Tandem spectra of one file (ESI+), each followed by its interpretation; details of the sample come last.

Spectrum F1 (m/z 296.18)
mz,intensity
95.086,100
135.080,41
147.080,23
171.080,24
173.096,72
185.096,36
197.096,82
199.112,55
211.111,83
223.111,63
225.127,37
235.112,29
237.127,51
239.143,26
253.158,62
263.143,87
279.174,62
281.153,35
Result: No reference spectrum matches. Formula: undetermined. Small ions: 95.086 C7H11+. tR 3.8 min.

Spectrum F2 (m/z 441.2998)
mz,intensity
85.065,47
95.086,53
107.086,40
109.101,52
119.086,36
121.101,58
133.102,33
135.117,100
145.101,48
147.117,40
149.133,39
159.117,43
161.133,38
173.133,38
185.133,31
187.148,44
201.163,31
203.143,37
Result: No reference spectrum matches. Formula: undetermined. Small ions: 119.086 C9H11+, 109.101 C8H13+, 107.086 C8H11+, 95.086 C7H11+. tR 3.9 min.

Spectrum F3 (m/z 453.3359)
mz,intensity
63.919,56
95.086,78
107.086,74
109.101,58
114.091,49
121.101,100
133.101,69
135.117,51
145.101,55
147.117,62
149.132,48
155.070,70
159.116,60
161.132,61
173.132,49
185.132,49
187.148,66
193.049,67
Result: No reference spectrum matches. Formula: undetermined. Small ions: 109.101 C8H13+, 107.086 C8H11+, 95.086 C7H11+. tR 3.9 min.

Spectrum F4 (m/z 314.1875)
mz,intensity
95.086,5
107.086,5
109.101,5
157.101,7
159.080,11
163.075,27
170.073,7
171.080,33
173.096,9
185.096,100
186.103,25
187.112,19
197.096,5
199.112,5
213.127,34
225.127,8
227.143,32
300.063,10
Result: Reads as calcium adduct ion (CaC17H31ONa+). tR 3.9 min.

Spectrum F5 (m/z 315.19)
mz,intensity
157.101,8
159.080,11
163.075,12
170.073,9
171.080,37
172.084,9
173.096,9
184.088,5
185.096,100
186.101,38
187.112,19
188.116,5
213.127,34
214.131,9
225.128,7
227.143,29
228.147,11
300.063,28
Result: Reads as calcium adduct ion (CaC15H33NOS+). tR 3.9 min.

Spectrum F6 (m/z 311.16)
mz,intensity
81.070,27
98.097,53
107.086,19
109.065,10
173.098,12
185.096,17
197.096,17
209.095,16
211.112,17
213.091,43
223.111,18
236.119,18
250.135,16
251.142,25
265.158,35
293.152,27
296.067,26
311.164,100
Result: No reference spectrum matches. Formula: undetermined. Small ions: 107.086 C8H11+, 98.097 C6H12N+, 81.070 C6H9+. tR 4.0 min.

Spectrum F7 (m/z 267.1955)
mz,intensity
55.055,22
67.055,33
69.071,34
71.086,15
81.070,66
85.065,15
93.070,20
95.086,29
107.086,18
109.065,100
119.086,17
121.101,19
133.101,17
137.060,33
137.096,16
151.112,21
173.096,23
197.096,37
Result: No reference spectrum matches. Formula: undetermined. Small ions: 119.086 C9H11+, 107.086 C8H11+, 95.086 C7H11+, 93.070 C7H9+, 81.070 C6H9+, 71.086 C5H11+, 69.071 C5H9+, 67.055 C5H7+, 55.055 C4H7+. tR 4.0 min.

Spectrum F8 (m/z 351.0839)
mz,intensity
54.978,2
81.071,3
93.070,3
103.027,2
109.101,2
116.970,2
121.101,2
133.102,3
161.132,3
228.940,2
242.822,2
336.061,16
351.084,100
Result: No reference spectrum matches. Formula: undetermined. Small ions: 109.101 C8H13+, 93.070 C7H9+, 81.071 C6H9+. tR 4.0 min.

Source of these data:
Source: Euphorbiaceae
MS platform: Q-Exactive Plus
Preparation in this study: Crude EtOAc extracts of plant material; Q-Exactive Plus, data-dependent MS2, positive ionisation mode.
Extract: ethyl acetate
Setting: New Caledonia
Method: Q-Exactive Plus, ddMS2, positive mode
Material: plant crude extract
Study: New Caledonian Euphorbiaceae part1
Tags: euphorbiaceae, new-caledonia
Accession: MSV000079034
